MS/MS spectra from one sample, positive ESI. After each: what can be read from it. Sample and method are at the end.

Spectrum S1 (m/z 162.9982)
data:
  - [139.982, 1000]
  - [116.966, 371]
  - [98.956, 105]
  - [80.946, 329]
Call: Reads as inorganic or metal-containing ion. (p = 0.80). tR 3.4 min.

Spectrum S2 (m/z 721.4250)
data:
  - [721.426, 1000, "C36H62N2NaO11+ (precursor)"]
  - [580.310, 68, "C28H47NNaO10+"]
  - [564.316, 209]
  - [562.299, 60, "C28H45NNaO9+"]
  - [391.209, 117]
  - [389.194, 67, "C20H30NaO6+"]
  - [303.322, 58]
  - [235.026, 45]
  - [218.174, 99]
  - [218.149, 108]
  - [142.123, 46, "C8H16NO+"]
  - [67.994, 41]
  - [64.069, 39]
Call: [M+Na]+ of C36H62N2O11; best candidate, uncertain: COC1C(O)CC(=O)OC(C)CC=CC=CC(OC2CCC(N(C)C)C(C)O2)C(C)CC(CC=O)C1OC1OC(C)C(O)C(N(C)C)C1O. Likely class: Organooxygen compounds. This scan alone may not settle the call. (p = 0.54). tR 3.5 min.
Possible structures for C36H62N2O11 [M+Na]+ (probability): COC1C(O)CC(=O)OC(C)CC=CC=CC(OC2CCC(N(C)C)C(C)O2)C(C)CC(CC=O)C1OC1OC(C)C(O)C(N(C)C)C1O 0.54; none of these 0.46

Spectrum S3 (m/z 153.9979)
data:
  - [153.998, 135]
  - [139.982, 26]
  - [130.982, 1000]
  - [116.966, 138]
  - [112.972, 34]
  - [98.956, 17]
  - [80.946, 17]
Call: Reads as inorganic or metal-containing ion. (p = 0.80). tR 3.5 min.

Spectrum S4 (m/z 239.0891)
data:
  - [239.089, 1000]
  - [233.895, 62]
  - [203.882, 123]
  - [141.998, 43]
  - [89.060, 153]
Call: Composition C10H16NaO5+; not identified further. This ion alone may not settle the call. tR 3.5 min.

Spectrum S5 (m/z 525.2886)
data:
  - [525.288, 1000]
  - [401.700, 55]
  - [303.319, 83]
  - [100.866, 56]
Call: Composition C22H46NaO12+; not identified further. This ion alone may not settle the call. tR 3.6 min.

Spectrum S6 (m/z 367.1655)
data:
  - [367.166, 1000, "C21H23N2O4+ (precursor)"]
  - [349.154, 66]
  - [307.143, 160]
  - [303.338, 40]
  - [289.133, 93]
  - [270.112, 315, "C16H16NO3+ loss of C5H7NO"]
  - [265.133, 300, "C17H17N2O+"]
  - [252.102, 510, "C16H14NO2+"]
  - [247.124, 38, "C17H15N2+"]
  - [234.127, 40, "C17H16N+"]
  - [223.123, 64, "C15H15N2+"]
  - [220.818, 42]
  - [220.797, 75]
  - [210.092, 315, "C14H12NO+"]
  - [208.100, 41]
  - [184.099, 43]
  - [182.096, 247, "C13H12N+"]
  - [180.080, 89, "C13H10N+"]
  - [171.092, 54, "C11H11N2+"]
  - [168.081, 66, "C12H10N+"]
  - [167.073, 59, "C12H9N+•"]
  - [162.090, 42]
  - [160.075, 68, "C10H10NO+"]
  - [155.106, 36, "C9H15O2+"]
  - [148.076, 68, "C9H10NO+"]
  - [144.081, 357, "C10H10N+"]
Call: Likely formula C21H22N2O4 ([M+H]+, ion C21H23N2O4+). (p = 0.80). tR 3.6 min.

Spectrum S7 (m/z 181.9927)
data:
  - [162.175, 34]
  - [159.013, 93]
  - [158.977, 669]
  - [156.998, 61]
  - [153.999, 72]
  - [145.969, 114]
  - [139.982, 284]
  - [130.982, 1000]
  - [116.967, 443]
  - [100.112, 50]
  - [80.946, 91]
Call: Reads as inorganic or metal-containing ion. (p = 0.80). tR 3.6 min.

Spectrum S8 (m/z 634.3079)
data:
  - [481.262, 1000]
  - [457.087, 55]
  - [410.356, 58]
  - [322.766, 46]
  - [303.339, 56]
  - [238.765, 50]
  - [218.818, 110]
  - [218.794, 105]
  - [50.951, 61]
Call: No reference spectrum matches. Formula candidates: C30H52NO9S2+, score 0.11. tR 3.6 min.

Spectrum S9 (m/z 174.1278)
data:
  - [174.128, 1000, "C12H16N+ (precursor)"]
  - [159.104, 60, "C11H13N+•"]
  - [148.976, 22]
  - [147.963, 29]
  - [145.088, 41, "C10H11N+•"]
  - [144.081, 23, "C10H10N+ loss of C2H6"]
  - [132.081, 206, "C9H10N+ loss of C3H6"]
  - [131.074, 26, "C9H9N+•"]
  - [129.952, 23]
  - [128.951, 20]
  - [118.066, 55, "C8H8N+ loss of C4H8"]
  - [106.065, 19, "C7H8N+ loss of C5H8"]
  - [57.071, 22, "C4H9+"]
Call: [M+H]+ of C12H15N, probably 2,2,4-Trimethyl-1,2-dihydroquinoline, CC1=CC(C)(C)Nc2ccccc21. Likely class: Quinolines and derivatives. (p = 0.88). tR 3.7 min.
Possible structures for C12H15N [M+H]+ (probability): 2,2,4-Trimethyl-1,2-dihydroquinoline, CC1=CC(C)(C)Nc2ccccc21 0.88; none of these 0.12

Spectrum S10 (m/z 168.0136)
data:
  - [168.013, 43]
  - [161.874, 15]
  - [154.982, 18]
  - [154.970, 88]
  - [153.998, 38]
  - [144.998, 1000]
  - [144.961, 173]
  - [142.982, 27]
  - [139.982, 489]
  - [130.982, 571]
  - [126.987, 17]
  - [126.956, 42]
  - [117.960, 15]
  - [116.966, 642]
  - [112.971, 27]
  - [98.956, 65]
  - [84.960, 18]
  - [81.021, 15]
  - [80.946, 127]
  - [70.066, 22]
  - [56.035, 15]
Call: Reads as inorganic or metal-containing ion. (p = 0.80). tR 3.7 min.

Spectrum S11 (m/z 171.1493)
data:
  - [171.149, 866, "C9H19N2O+ (precursor)"]
  - [166.016, 21]
  - [150.820, 19]
  - [148.977, 494]
  - [148.018, 39]
  - [147.964, 16]
  - [146.962, 23]
  - [144.965, 32]
  - [142.147, 122]
  - [130.967, 158]
  - [129.953, 26]
  - [128.950, 23]
  - [126.955, 29]
  - [125.961, 72]
  - [121.014, 20]
  - [113.107, 48, "C6H13N2+ loss of C3H6O"]
  - [112.957, 19]
  - [107.950, 100]
  - [100.112, 126, "C6H14N+ loss of C3H5NO"]
  - [97.008, 21]
  - [89.940, 154]
  - [89.071, 1000, "C3H9N2O+ loss of C6H10"]
  - [85.983, 20]
  - [83.086, 194, "C6H11+ loss of C3H8N2O"]
  - [72.081, 28]
  - [72.045, 814, "C3H6NO+ loss of C6H13N"]
  - [71.930, 18]
  - [55.055, 107, "C4H7+"]
  - [53.940, 22]
Call: Likely formula C9H18N2O ([M+H]+, ion C9H19N2O+). (p = 0.87). tR 3.7 min.
Possible structures for C9H18N2O [M+H]+ (probability): 3-Cyclohexyl-1,1-dimethylurea, CN(C)C(=O)NC1CCCCC1 0.49; none of these 0.51

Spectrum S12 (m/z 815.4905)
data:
  - [649.603, 40]
  - [205.995, 51]
  - [174.879, 35]
  - [174.113, 1000, "C8H16NO3+"]
  - [156.102, 71, "C8H14NO2+"]
  - [145.086, 154, "C7H13O3+"]
  - [132.103, 97, "C6H14NO2+"]
  - [127.075, 95, "C7H11O2+"]
  - [116.071, 97, "C5H10NO2+"]
  - [114.092, 116, "C6H12NO+"]
  - [101.060, 462, "C5H9O2+"]
  - [98.097, 72, "C6H12N+"]
  - [88.076, 160, "C4H10NO+"]
  - [87.045, 57, "C4H7O2+"]
  - [84.081, 41, "C5H10N+"]
  - [83.050, 347, "C5H7O+"]
  - [58.066, 42, "C3H8N+"]
Call: [M+H]+ of C41H70N2O14; best candidate, uncertain: COC1C(O)CC(=O)OC(C)CC=CC=CC(OC2CCC(N)C(C)O2)C(C)CC(CC=O)C1OC1OC(C)C(OC2CC(C)(O)C(O)C(C)O2)C(N(C)C)C1O. Likely class: Organooxygen compounds. (p = 0.60). tR 3.7 min.
Possible structures for C41H70N2O14 [M+H]+ (probability): COC1C(O)CC(=O)OC(C)CC=CC=CC(OC2CCC(N)C(C)O2)C(C)CC(CC=O)C1OC1OC(C)C(OC2CC(C)(O)C(O)C(C)O2)C(N(C)C)C1O 0.60; none of these 0.40

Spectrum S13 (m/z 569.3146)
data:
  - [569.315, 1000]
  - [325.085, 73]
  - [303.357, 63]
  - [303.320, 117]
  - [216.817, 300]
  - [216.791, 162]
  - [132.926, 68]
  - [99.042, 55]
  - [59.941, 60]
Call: Composition C24H50NaO13+; not identified further. This ion alone may not settle the call. tR 3.7 min.

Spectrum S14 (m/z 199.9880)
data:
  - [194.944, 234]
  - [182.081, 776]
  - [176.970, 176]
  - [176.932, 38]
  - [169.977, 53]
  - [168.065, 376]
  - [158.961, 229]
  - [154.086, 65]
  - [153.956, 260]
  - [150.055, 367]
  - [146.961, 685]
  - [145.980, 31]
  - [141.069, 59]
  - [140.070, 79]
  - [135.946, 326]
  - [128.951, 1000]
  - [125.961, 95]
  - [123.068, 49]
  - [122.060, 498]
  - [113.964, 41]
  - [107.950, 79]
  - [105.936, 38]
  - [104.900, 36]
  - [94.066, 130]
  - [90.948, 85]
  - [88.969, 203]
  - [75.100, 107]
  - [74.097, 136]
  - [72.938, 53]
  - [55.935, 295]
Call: Probably not a sample metabolite as such: iron adduct ion, FeC5H8N2O3+. (p = 0.96). tR 3.8 min.

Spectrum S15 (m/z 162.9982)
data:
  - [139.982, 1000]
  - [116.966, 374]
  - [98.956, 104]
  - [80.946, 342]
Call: Reads as inorganic or metal-containing ion. (p = 0.80). tR 3.8 min.

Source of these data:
Mass spectrometer: Q Exactive HF
Preparation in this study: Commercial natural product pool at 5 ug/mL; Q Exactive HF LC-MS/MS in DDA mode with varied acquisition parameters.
Dose: 5 ug/mL
Material: commercial natural products pool
Method: DDA, dynamic exclusion on
Data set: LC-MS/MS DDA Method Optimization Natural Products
